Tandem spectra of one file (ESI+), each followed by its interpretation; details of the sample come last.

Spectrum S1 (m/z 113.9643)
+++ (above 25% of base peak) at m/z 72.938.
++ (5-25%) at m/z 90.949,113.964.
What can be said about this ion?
Likely iron adduct ion: FeC2H4NO+. A better scan would help confirm this. Confidence 0.91. Retention time: 16.5 min.

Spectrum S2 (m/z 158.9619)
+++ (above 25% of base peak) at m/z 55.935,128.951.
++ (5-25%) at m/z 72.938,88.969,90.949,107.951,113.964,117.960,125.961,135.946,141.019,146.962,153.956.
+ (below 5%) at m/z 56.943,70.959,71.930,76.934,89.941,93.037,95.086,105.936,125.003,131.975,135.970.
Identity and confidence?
Likely inorganic or metal-containing ion. Confidence 0.80. Retention time: 16.5 min.

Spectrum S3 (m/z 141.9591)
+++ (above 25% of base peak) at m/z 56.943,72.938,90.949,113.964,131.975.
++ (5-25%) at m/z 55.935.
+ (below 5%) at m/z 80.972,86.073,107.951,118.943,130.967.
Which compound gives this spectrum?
Likely inorganic or metal-containing ion. Confidence 0.80. Retention time: 16.5 min.

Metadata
Organism: Mus musculus domesticus
Acquired on: Q Exactive
This injection: material: serum
Title: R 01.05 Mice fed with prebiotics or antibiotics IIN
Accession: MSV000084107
